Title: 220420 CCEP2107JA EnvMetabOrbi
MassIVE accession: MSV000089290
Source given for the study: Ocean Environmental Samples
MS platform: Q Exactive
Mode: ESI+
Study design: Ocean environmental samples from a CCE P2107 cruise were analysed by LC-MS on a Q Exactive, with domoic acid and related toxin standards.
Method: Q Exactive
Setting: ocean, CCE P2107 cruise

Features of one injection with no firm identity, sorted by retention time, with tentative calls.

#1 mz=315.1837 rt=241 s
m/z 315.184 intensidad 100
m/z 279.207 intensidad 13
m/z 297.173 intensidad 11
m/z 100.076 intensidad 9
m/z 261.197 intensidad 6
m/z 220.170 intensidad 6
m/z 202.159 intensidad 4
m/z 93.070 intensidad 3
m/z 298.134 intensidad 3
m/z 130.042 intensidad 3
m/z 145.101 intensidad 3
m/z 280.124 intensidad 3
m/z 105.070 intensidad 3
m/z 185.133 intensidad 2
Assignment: Candidate ion formulas, none certain: C16H28ClN2O2+, score 0.17. Neutral losses: H2O to 297.173, HCl to 279.207. Small ions: 105.070 C8H9+, 100.076 C5H10NO+, 93.070 C7H9+.

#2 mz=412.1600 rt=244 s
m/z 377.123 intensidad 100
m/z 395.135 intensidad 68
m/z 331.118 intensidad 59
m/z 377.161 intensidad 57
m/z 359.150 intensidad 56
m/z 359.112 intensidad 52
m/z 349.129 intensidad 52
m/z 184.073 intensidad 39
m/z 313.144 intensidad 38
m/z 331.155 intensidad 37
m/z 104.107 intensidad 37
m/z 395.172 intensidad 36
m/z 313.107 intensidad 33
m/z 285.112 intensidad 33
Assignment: Candidate ion formulas, none certain: C19H26NO9+, score 0.83. Under C19H26NO9+: main product ions: 395.135 C19H23O9+, 377.123 C19H21O8+. Neutral losses: NH3 to 395.135, H2O + NH3 to 377.123.

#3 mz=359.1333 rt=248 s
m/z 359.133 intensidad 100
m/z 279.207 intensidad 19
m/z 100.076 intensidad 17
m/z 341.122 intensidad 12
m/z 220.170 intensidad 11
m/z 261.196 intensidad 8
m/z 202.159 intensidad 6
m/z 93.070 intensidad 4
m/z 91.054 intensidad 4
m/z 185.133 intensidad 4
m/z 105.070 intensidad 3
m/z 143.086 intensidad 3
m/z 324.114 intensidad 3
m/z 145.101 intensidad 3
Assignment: Candidate ion formulas, none certain: C16H28BrN2O2+, score 0.16. Neutral losses: H2O to 341.122. Small ions: 143.086 C11H11+, 105.070 C8H9+, 100.076 C5H10NO+, 93.070 C7H9+, 91.054 C7H7+. Often a marker: 91.054 (benzyl or tropylium); isomers are possible.

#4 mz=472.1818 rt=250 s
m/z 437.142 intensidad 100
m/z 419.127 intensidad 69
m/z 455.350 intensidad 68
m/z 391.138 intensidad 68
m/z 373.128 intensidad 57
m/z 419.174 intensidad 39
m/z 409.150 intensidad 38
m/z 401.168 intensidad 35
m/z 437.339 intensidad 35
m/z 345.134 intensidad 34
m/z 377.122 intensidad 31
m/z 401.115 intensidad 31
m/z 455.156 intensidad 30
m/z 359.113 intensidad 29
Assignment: Fragment formulas: 455.156 C21H27O11+, 409.150 C20H25O9+, 391.138 C20H23O8+, 373.128 C20H21O7+, 359.113 C19H19O7+, 345.134 C19H21O6+. Composition C21H30NO11+; not identified further.

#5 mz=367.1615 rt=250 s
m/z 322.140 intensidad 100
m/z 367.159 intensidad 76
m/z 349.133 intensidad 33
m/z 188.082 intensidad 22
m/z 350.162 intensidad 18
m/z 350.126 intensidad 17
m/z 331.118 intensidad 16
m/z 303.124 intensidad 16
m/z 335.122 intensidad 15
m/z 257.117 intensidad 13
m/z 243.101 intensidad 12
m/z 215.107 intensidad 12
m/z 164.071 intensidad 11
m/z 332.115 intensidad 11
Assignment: Neutral losses: CH3NO to 322.140.

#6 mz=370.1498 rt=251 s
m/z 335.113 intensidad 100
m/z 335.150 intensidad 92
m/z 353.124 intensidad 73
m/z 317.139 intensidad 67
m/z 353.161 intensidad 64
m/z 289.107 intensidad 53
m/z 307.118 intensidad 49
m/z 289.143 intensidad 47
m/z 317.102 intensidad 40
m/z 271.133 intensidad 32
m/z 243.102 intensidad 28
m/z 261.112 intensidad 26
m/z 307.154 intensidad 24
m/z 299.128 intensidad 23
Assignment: Fragment formulas: 353.124 C17H21O8+, 335.113 C17H19O7+, 289.107 C16H17O5+. Ion C17H24NO8+, likely [M+NH4]+ of C17H20O8; structure open.

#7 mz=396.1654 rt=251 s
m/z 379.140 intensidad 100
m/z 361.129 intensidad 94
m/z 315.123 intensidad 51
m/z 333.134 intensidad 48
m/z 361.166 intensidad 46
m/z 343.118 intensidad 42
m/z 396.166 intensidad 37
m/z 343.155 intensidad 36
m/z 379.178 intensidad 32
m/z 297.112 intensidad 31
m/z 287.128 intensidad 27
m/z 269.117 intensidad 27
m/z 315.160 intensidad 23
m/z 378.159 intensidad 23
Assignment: Assigned ions: 379.140 C19H23O8+, 361.129 C19H21O7+, 315.123 C18H19O5+. Ion C19H26NO8+, likely [M+NH4]+ of C19H22O8; structure open.

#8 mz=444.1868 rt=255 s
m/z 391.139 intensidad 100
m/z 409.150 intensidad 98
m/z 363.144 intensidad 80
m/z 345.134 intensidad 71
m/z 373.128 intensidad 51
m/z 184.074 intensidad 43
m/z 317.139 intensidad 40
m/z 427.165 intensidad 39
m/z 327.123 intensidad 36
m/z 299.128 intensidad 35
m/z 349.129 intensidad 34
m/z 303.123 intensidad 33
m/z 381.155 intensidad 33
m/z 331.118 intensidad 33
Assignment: Candidate ion formulas, none certain: C20H30NO10+, score 0.73. The first would be C20H26O10 as [M+NH4]+. Under C20H30NO10+: main product ions: 409.150 C20H25O9+, 391.139 C20H23O8+. Neutral losses: H2O + NH3 to 409.150.

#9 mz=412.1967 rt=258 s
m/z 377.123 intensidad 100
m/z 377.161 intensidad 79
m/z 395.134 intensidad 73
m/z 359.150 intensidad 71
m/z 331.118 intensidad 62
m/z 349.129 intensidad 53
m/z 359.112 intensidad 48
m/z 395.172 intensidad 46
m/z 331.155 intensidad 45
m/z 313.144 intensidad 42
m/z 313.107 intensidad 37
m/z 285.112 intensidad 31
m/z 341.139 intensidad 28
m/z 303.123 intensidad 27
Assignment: Peaks explained: 359.150 C20H23O6+, 349.129 C18H21O7+, 331.155 C19H23O5+, 331.118 C18H19O6+, 313.144 C19H21O4+, 313.107 C18H17O5+. Ion C20H30NO8+, likely [M+NH4]+ of C20H26O8; structure open.

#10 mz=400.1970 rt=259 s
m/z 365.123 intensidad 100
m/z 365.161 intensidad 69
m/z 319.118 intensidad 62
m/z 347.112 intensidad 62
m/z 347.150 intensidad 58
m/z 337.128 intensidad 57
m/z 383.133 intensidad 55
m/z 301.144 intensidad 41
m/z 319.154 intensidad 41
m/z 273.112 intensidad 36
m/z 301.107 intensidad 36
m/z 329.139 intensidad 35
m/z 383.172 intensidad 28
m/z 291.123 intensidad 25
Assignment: Main product ions: 365.161 C19H25O7+, 347.150 C19H23O6+, 337.128 C17H21O7+, 319.154 C18H23O5+, 319.118 C17H19O6+, 301.144 C18H21O4+. Ion C19H30NO8+, likely [M+NH4]+ of C19H26O8; structure open.

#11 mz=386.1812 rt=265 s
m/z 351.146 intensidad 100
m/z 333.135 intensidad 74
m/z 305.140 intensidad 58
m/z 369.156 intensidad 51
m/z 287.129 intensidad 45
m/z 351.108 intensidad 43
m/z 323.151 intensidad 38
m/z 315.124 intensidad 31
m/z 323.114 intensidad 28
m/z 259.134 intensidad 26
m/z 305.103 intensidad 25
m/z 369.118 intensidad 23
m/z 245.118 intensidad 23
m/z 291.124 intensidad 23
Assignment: Main product ions: 323.114 C16H19O7+, 305.103 C16H17O6+, 259.134 C16H19O3+. Ion C18H28NO8+, likely [M+NH4]+ of C18H24O8; structure open.

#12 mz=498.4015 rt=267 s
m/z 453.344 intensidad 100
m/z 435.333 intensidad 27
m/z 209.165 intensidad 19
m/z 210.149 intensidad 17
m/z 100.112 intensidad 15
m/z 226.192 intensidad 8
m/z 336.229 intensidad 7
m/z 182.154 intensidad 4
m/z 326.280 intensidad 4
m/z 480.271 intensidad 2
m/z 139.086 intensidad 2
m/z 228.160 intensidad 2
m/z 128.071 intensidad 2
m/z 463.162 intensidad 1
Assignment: Neutral losses: C2H7N to 453.344. Small ions: 100.112 C6H14N+.

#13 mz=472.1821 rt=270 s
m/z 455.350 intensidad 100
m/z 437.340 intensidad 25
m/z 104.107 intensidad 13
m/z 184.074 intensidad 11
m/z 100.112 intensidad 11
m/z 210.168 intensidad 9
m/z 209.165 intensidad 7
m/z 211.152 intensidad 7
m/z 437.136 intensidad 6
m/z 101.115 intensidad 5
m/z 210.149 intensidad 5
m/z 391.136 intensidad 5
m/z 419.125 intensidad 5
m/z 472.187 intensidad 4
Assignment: Ion C21H30NO11+, likely [M+NH4]+ of C21H26O11; structure open. Much of the strong signal is not assigned to this ion.

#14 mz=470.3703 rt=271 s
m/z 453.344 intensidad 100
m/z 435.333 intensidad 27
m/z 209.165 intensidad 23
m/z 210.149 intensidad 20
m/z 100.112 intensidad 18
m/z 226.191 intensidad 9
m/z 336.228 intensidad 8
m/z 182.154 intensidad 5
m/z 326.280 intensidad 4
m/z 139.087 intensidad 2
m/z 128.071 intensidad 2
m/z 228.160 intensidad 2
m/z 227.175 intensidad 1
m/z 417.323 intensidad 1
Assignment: Assigned ions: 453.344 C24H45N4O4+, 435.333 C24H43N4O3+, 210.149 C12H20NO2+, 209.165 C12H21N2O+. [M+NH4]+ of C24H44N4O4; best candidate, uncertain: O=C1CCCCC(=O)NCCCCCCNC(=O)CCCCC(=O)NCCCCCCN1.
Chance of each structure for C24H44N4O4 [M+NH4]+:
  O=C1CCCCC(=O)NCCCCCCNC(=O)CCCCC(=O)NCCCCCCN1: 0.68
  other: 0.32

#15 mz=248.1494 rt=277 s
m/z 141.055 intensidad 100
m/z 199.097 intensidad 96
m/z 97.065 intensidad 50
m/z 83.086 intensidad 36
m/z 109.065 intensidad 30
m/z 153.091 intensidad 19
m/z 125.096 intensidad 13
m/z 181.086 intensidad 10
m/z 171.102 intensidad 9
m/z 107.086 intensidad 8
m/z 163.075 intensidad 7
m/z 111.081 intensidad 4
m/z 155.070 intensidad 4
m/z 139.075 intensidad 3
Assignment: Fragment formulas: 199.097 C10H15O4+, 97.065 C6H9O+. Ion C11H22NO5+, likely [M+NH4]+ of C11H18O5; structure open.

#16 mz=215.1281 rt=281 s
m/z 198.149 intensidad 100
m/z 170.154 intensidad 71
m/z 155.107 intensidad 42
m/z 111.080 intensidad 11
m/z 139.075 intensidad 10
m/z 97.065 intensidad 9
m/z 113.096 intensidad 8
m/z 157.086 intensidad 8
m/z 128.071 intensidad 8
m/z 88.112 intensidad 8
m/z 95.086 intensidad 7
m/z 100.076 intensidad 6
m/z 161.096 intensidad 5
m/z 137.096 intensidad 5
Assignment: Assigned ions: 155.107 C9H15O2+, 139.075 C8H11O2+, 111.080 C7H11O+, 97.065 C6H9O+. Ion C11H19O4+, likely [M+H]+ of C11H18O4; structure open. Much of the strong signal is not assigned to this ion.

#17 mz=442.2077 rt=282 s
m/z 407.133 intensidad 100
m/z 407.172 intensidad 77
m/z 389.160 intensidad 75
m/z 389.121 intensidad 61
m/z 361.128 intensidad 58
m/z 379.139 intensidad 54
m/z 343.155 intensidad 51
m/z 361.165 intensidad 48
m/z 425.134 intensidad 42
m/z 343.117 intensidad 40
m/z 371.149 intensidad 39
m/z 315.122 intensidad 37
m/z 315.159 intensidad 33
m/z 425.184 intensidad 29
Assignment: Assigned ions: 407.172 C21H27O8+, 389.160 C21H25O7+, 379.139 C19H23O8+, 361.165 C20H25O6+, 361.128 C19H21O7+, 343.155 C20H23O5+. Ion C21H32NO9+, likely [M+NH4]+ of C21H28O9; structure open.

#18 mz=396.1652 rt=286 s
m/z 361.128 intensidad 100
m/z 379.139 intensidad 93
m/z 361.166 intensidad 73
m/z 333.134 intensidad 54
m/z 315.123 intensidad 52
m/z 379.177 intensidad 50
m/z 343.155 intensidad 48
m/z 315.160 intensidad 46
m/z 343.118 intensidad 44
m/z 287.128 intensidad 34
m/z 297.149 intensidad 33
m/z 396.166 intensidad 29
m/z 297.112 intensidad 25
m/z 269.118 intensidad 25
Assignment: Main product ions: 379.139 C19H23O8+, 361.128 C19H21O7+. Ion C19H26NO8+, likely [M+NH4]+ of C19H22O8; structure open.

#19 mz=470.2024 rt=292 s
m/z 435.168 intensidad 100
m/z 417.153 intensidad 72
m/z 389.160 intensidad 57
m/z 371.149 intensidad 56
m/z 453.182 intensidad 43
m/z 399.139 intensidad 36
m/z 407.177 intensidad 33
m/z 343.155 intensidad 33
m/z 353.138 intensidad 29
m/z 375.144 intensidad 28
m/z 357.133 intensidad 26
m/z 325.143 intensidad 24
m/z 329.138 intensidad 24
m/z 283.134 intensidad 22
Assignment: Assigned ions: 389.160 C21H25O7+, 371.149 C21H23O6+, 353.138 C21H21O5+, 343.155 C20H23O5+. Ion C22H32NO10+, likely [M+NH4]+ of C22H28O10; structure open.

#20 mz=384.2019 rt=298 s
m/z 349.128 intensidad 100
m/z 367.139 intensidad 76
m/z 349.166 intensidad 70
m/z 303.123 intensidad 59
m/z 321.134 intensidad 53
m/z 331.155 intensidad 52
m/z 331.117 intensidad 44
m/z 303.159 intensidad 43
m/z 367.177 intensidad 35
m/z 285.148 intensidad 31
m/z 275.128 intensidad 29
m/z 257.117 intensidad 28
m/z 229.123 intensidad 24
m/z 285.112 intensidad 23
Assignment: Main product ions: 349.166 C19H25O6+, 331.155 C19H23O5+, 321.134 C17H21O6+, 303.123 C17H19O5+. Ion C19H30NO7+, likely [M+NH4]+ of C19H26O7; structure open.

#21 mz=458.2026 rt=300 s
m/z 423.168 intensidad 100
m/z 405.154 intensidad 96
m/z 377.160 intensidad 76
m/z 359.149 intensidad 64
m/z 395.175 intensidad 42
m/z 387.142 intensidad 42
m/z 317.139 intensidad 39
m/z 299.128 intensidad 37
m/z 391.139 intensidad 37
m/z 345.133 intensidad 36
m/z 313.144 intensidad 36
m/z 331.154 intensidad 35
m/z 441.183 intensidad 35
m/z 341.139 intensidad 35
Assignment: Fragment formulas: 405.154 C21H25O8+, 377.160 C20H25O7+, 359.149 C20H23O6+. Composition C21H32NO10+; not identified further.

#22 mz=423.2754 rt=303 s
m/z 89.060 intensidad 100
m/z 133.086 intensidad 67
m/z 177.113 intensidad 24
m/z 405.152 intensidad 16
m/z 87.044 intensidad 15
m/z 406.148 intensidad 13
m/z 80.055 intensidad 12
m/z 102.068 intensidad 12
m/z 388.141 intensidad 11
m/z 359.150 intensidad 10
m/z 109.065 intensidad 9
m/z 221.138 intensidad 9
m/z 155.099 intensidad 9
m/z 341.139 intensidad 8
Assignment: Candidate ion formulas, none certain: C24H39O6+, score 0.13. Small ions: 109.065 C7H9O+, 89.060 C4H9O2+, 87.044 C4H7O2+. Often a marker: 89.060 (polyethylene glycol unit); isomers are possible.

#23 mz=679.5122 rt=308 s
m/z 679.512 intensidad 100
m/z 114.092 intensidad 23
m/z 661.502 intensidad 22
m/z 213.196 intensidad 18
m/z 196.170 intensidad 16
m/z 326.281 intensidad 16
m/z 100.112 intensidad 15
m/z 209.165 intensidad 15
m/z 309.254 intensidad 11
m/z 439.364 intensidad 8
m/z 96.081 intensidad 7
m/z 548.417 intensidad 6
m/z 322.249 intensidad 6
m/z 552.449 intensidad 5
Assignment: Peaks explained: 661.502 C36H65N6O5+, 326.281 C18H36N3O2+, 213.196 C12H25N2O+, 196.170 C12H22NO+, 114.092 C6H12NO+, 100.112 C6H14N+. Ion C36H67N6O6+, likely [M+H]+ of C36H66N6O6; structure open.

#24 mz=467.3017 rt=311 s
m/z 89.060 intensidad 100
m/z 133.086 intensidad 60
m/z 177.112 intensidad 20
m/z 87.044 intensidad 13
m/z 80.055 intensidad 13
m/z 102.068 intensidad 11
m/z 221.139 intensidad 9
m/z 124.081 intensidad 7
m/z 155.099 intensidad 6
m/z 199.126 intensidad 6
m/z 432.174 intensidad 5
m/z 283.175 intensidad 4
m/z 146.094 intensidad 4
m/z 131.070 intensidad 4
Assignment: Small ions: 89.060 C4H9O2+, 87.044 C4H7O2+. Often a marker: 89.060 (polyethylene glycol unit); isomers are possible.

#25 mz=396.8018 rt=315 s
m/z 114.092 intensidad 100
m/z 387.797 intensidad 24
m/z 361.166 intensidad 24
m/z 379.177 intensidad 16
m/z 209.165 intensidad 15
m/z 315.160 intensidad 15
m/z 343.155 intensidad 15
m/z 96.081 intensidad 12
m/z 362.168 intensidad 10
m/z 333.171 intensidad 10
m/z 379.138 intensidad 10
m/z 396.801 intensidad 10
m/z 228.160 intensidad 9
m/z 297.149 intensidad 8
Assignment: Small ions: 114.092 C6H12NO+, 96.081 C6H10N+.

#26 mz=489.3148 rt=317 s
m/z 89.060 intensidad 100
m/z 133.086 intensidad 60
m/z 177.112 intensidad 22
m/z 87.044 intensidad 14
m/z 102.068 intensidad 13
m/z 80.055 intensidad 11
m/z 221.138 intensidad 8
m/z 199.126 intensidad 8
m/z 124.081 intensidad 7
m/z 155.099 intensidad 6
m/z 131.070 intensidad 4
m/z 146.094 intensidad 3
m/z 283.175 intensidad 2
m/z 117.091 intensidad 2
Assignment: Small ions: 89.060 C4H9O2+, 87.044 C4H7O2+. Often a marker: 89.060 (polyethylene glycol unit); isomers are possible.

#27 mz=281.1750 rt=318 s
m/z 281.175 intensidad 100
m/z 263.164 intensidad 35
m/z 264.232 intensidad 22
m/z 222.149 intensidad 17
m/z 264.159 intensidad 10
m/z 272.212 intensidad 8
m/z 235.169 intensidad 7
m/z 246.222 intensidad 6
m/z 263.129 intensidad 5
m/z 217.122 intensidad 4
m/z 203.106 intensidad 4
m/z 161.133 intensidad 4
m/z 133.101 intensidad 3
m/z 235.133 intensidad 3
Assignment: Fragment formulas: 263.164 C16H23O3+, 235.169 C15H23O2+. Ion C16H25O4+, likely [M+H]+ of C16H24O4; structure open.

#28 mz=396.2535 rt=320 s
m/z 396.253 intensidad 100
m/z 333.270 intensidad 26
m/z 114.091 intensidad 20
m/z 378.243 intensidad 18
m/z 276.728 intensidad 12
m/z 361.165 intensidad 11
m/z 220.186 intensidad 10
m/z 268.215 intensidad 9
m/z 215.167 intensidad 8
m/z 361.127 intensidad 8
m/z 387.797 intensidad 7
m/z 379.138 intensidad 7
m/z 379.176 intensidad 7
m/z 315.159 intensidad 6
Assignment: Assigned ions: 378.243 C25H32NO2+, 114.091 C6H12NO+. Tentative composition C25H34NO3+.

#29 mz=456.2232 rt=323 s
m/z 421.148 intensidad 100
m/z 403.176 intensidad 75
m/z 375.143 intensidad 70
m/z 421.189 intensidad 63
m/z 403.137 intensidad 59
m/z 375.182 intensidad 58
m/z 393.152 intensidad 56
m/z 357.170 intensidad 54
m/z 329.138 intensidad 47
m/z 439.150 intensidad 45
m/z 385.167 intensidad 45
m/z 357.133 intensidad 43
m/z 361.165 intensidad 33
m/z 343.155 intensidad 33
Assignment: Peaks explained: 403.176 C22H27O7+, 375.182 C21H27O6+, 375.143 C20H23O7+, 357.170 C21H25O5+, 357.133 C20H21O6+, 329.138 C19H21O5+. Ion C22H34NO9+, likely [M+NH4]+ of C22H30O9; structure open.
